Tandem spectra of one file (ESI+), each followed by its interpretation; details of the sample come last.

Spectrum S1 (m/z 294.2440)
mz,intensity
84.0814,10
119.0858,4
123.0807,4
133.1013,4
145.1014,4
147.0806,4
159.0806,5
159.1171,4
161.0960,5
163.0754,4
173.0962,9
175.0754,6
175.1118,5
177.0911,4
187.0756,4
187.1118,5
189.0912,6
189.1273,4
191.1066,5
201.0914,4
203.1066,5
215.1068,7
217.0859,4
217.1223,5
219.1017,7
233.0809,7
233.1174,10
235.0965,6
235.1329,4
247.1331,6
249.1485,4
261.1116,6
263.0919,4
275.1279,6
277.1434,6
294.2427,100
Composition C18H32NO2+; not identified further. RT 6.7 min.

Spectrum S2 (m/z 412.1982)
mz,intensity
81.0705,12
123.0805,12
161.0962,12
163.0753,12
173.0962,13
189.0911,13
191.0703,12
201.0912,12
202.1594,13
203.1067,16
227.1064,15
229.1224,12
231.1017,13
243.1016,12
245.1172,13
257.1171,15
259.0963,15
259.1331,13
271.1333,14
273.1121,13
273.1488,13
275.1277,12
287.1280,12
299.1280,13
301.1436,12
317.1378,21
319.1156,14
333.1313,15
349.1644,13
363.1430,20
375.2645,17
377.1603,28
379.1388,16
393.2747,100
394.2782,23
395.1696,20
Likely formula C20H26O8 ([M+NH4]+, ion C20H30NO8+). (p = 0.97). RT 6.7 min.
Fragment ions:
81.0705 C6H9+
123.0805 C8H11O+
161.0962 C11H13O+
163.0753 C10H11O2+
173.0962 C12H13O+
189.0911 C12H13O2+
191.0703 C11H11O3+
201.0912 C13H13O2+
202.1594 C14H20N+
203.1067 C13H15O2+
229.1224 C15H17O2+
231.1017 C14H15O3+
245.1172 C15H17O3+
259.1331 C16H19O3+
271.1333 C17H19O3+
273.1488 C17H21O3+
275.1277 C16H19O4+
287.1280 C17H19O4+
299.1280 C18H19O4+
301.1436 C18H21O4+
317.1378 C18H21O5+
349.1644 C19H25O6+
377.1603 C20H25O7+
395.1696 C20H27O8+

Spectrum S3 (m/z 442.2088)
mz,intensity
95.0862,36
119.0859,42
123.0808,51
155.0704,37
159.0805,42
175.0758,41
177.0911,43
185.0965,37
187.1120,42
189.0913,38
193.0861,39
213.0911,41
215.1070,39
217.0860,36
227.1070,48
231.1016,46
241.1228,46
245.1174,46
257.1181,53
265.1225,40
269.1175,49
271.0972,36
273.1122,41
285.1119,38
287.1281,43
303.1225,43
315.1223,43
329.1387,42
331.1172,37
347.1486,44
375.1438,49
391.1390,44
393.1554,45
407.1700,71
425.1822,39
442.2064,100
Tentative composition C21H32NO9+. (p = 0.80). RT 6.8 min.
Fragment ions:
95.0862 C7H11+
119.0859 C9H11+
123.0808 C8H11O+
155.0704 C8H11O3+
159.0805 C11H11O+
175.0758 C11H11O2+
177.0911 C11H13O2+
185.0965 C13H13O+
187.1120 C13H15O+
189.0913 C12H13O2+
193.0861 C11H13O3+
213.0911 C14H13O2+
215.1070 C14H15O2+
217.0860 C13H13O3+
227.1070 C15H15O2+
231.1016 C14H15O3+
241.1228 C16H17O2+
245.1174 C15H17O3+
265.1225 C18H17O2+
315.1223 C18H19O5+
329.1387 C19H21O5+
331.1172 C18H19O6+
347.1486 C19H23O6+
375.1438 C20H23O7+
393.1554 C20H25O8+
407.1700 C21H27O8+
425.1822 C21H29O9+
442.2064 C21H32NO9+ precursor

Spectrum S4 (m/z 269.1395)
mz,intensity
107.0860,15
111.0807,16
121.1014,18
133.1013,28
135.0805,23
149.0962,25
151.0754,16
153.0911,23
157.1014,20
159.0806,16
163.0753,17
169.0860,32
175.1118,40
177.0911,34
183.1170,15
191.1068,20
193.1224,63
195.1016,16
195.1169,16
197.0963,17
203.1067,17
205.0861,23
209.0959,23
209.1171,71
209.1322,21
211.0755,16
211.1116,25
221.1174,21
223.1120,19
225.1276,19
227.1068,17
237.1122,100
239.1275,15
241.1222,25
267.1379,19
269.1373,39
Likely formula C14H20O5 ([M+H]+, ion C14H21O5+). (p = 0.74). RT 6.8 min.
Fragment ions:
107.0860 C8H11+
111.0807 C7H11O+
121.1014 C9H13+
133.1013 C10H13+
135.0805 C9H11O+
149.0962 C10H13O+
151.0754 C9H11O2+
153.0911 C9H13O2+
157.1014 C12H13+
159.0806 C11H11O+
163.0753 C10H11O2+
169.0860 C9H13O3+
175.1118 C12H15O+
177.0911 C11H13O2+
191.1068 C12H15O2+
193.1224 C12H17O2+
195.1016 C11H15O3+
197.0963 C14H13O+
203.1067 C13H15O2+
205.0861 C12H13O3+
209.1171 C12H17O3+
221.1174 C13H17O3+
237.1122 C13H17O4+
239.1275 C13H19O4+
269.1373 C14H21O5+ precursor

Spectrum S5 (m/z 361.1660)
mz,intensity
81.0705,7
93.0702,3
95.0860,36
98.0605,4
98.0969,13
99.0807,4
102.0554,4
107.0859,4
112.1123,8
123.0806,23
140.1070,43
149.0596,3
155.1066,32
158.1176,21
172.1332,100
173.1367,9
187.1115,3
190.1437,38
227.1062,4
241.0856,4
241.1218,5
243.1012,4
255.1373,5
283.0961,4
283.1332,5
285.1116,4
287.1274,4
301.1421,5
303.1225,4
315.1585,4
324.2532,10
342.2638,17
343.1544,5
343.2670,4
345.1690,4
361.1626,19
Composition C20H25O6+; not identified further. This scan alone may not settle the call. Much of the strong signal is not assigned to this ion. RT 6.8 min.

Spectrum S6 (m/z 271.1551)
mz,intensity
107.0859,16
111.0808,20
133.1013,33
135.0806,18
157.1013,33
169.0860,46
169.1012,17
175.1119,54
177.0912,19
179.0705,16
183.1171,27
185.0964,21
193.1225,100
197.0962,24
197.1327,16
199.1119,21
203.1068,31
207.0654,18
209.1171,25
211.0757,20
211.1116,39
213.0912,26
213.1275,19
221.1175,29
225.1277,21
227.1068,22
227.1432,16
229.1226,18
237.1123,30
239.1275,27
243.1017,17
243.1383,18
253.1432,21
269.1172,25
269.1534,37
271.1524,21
Likely formula C14H22O5 ([M+H]+, ion C14H23O5+). (p = 0.85). RT 6.8 min.
Fragment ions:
107.0859 C8H11+
111.0808 C7H11O+
133.1013 C10H13+
135.0806 C9H11O+
157.1013 C12H13+
169.0860 C9H13O3+
169.1012 C13H13+
175.1119 C12H15O+
177.0912 C11H13O2+
185.0964 C13H13O+
193.1225 C12H17O2+
199.1119 C14H15O+
203.1068 C13H15O2+
209.1171 C12H17O3+
221.1175 C13H17O3+
237.1123 C13H17O4+
239.1275 C13H19O4+
253.1432 C14H21O4+
271.1524 C14H23O5+ precursor

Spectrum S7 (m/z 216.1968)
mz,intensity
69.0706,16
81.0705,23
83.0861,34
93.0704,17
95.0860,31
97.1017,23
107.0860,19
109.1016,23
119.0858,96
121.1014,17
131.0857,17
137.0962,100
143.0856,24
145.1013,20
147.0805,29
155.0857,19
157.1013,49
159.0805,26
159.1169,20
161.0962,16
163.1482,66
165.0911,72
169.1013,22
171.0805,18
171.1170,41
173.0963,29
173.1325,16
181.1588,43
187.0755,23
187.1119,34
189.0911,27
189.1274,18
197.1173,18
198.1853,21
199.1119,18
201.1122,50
Tentative composition C12H26NO2+. Much of the strong signal is not assigned to this ion. RT 6.8 min.

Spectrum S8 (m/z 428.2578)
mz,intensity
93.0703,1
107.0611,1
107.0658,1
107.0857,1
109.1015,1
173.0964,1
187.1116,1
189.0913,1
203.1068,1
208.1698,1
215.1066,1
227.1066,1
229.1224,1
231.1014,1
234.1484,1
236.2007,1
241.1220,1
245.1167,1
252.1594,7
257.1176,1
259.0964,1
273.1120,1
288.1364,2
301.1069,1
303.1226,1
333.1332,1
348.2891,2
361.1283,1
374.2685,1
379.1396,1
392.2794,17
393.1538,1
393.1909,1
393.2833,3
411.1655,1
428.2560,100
Precursor loses HCl to 392.2794. By mass alone: 109.1015 C8H13+, 107.0611 C6H7N2+. RT 6.8 min.

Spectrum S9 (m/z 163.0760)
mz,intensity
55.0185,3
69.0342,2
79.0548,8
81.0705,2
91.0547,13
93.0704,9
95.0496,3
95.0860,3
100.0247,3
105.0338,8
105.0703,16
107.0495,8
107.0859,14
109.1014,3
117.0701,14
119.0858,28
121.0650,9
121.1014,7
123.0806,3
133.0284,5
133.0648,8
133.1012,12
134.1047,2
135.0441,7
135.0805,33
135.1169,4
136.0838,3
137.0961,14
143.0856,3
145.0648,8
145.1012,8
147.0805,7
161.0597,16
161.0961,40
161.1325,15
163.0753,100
Composition C10H11O2+; not identified further. (p = 1.00). RT 6.9 min.
Fragment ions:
55.0185 C3H3O+
69.0342 C4H5O+
79.0548 C6H7+
81.0705 C6H9+
91.0547 C7H7+
93.0704 C7H9+
95.0496 C6H7O+
105.0338 C7H5O+
105.0703 C8H9+
107.0495 C7H7O+
107.0859 C8H11+
117.0701 C9H9+
119.0858 C9H11+
121.0650 C8H9O+
133.0284 C8H5O2+
133.0648 C9H9O+
135.0441 C8H7O2+
135.0805 C9H11O+
145.0648 C10H9O+
163.0753 C10H11O2+ precursor

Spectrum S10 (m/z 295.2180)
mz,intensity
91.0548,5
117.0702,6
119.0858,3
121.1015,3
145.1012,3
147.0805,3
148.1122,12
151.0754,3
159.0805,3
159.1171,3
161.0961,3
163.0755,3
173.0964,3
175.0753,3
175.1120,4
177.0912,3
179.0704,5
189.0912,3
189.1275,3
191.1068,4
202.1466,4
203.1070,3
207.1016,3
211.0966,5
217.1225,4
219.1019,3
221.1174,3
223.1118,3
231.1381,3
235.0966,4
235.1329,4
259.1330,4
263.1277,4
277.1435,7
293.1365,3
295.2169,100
Composition C20H27N2+; not identified further. RT 6.9 min.

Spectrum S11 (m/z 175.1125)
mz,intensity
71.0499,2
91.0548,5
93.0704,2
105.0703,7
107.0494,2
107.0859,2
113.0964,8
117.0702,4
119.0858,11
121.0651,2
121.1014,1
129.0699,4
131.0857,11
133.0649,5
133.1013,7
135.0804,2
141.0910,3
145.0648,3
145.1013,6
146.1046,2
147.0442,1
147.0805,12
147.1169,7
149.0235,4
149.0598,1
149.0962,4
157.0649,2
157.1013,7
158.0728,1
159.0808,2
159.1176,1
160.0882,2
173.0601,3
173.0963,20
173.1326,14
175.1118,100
Composition C12H15O+; not identified further. (p = 0.99). RT 6.9 min.
Fragment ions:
71.0499 C4H7O+
91.0548 C7H7+
93.0704 C7H9+
105.0703 C8H9+
107.0494 C7H7O+
107.0859 C8H11+
117.0702 C9H9+
119.0858 C9H11+
121.0651 C8H9O+
121.1014 C9H13+
129.0699 C10H9+
131.0857 C10H11+
133.0649 C9H9O+
133.1013 C10H13+
135.0804 C9H11O+
145.0648 C10H9O+
145.1013 C11H13+
147.0805 C10H11O+
147.1169 C11H15+
149.0962 C10H13O+
157.1013 C12H13+
159.0808 C11H11O+
175.1118 C12H15O+ precursor

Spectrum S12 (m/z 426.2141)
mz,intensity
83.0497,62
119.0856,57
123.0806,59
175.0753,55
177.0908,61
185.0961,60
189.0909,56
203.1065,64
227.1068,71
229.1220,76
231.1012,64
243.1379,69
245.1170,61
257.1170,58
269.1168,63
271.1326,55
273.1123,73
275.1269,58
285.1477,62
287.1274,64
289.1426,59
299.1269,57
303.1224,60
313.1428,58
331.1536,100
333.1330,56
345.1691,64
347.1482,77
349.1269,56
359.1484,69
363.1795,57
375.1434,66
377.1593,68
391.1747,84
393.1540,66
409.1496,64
Tentative composition C21H32NO8+. (p = 0.75). RT 7.0 min.
Fragment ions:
83.0497 C5H7O+
119.0856 C9H11+
123.0806 C8H11O+
175.0753 C11H11O2+
177.0908 C11H13O2+
185.0961 C13H13O+
189.0909 C12H13O2+
203.1065 C13H15O2+
227.1068 C15H15O2+
229.1220 C15H17O2+
231.1012 C14H15O3+
243.1379 C16H19O2+
245.1170 C15H17O3+
331.1536 C19H23O5+
333.1330 C18H21O6+
345.1691 C20H25O5+
347.1482 C19H23O6+
359.1484 C20H23O6+
363.1795 C20H27O6+
377.1593 C20H25O7+
391.1747 C21H27O7+

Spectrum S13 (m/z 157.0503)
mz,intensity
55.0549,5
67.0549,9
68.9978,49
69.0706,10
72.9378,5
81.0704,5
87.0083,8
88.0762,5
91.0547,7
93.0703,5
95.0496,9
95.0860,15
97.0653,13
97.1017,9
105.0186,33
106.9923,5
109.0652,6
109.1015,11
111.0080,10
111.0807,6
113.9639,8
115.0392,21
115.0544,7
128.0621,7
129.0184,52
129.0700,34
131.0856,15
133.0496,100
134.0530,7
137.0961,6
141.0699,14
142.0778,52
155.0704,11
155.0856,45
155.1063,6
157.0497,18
Tentative composition C7H9O4+. RT 7.0 min.

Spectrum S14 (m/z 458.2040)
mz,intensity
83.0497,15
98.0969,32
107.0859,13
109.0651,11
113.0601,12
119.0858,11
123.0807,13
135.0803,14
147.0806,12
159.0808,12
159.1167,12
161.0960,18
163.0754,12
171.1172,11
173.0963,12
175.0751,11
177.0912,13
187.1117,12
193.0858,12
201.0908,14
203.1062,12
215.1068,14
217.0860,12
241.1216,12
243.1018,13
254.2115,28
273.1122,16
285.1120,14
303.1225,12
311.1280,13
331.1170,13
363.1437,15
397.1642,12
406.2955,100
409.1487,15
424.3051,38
Tentative composition C21H32NO10+. (p = 0.54). RT 7.0 min.
Fragment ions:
83.0497 C5H7O+
107.0859 C8H11+
109.0651 C7H9O+
113.0601 C6H9O2+
119.0858 C9H11+
123.0807 C8H11O+
135.0803 C9H11O+
147.0806 C10H11O+
159.0808 C11H11O+
159.1167 C12H15+
161.0960 C11H13O+
163.0754 C10H11O2+
171.1172 C13H15+
173.0963 C12H13O+
175.0751 C11H11O2+
177.0912 C11H13O2+
187.1117 C13H15O+
193.0858 C11H13O3+
201.0908 C13H13O2+
203.1062 C13H15O2+
215.1068 C14H15O2+
217.0860 C13H13O3+
243.1018 C15H15O3+
254.2115 C15H28NO2+
311.1280 C19H19O4+
331.1170 C18H19O6+
363.1437 C19H23O7+
409.1487 C20H25O9+

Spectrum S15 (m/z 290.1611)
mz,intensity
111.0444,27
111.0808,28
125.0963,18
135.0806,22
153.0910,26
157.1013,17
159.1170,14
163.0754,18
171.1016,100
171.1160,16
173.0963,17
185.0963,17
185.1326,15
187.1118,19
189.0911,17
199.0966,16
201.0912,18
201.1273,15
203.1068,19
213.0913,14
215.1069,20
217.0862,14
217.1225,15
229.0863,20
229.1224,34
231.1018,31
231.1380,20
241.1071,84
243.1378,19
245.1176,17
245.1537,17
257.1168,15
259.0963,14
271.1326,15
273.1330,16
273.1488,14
Tentative composition C13H24NO6+. (p = 0.56). RT 7.0 min.
Fragment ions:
111.0444 C6H7O2+
111.0808 C7H11O+
125.0963 C8H13O+
135.0806 C9H11O+
153.0910 C9H13O2+
157.1013 C12H13+
159.1170 C12H15+
163.0754 C10H11O2+
171.1016 C9H15O3+
173.0963 C12H13O+
189.0911 C12H13O2+
199.0966 C10H15O4+
201.0912 C13H13O2+
241.1071 C12H17O5+
273.1330 C13H21O6+

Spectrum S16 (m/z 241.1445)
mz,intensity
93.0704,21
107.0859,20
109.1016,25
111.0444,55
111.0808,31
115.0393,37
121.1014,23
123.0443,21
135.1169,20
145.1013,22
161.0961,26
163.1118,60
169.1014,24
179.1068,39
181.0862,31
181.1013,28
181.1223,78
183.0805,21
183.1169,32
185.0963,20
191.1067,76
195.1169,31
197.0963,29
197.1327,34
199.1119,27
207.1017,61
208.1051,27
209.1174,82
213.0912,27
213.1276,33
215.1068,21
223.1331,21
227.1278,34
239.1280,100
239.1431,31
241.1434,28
Likely formula C13H20O4 ([M+H]+, ion C13H21O4+). (p = 0.95). RT 7.0 min.
Fragment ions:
93.0704 C7H9+
107.0859 C8H11+
109.1016 C8H13+
111.0444 C6H7O2+
111.0808 C7H11O+
115.0393 C5H7O3+
121.1014 C9H13+
123.0443 C7H7O2+
135.1169 C10H15+
145.1013 C11H13+
161.0961 C11H13O+
163.1118 C11H15O+
169.1014 C13H13+
179.1068 C11H15O2+
181.0862 C10H13O3+
181.1223 C11H17O2+
191.1067 C12H15O2+
207.1017 C12H15O3+
209.1174 C12H17O3+
223.1331 C13H19O3+
227.1278 C12H19O4+
241.1434 C13H21O4+ precursor

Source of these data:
Listed for the study as a whole: Synechococcus, environmental samples
Acquired on: Q Exactive HF-X
Preparation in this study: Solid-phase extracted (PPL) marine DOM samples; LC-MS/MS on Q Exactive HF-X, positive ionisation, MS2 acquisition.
Method: positive mode, MS2, Q Exactive HF-X
Data set: DOM Interlab-LCMS 2021 - lab 18
Accession: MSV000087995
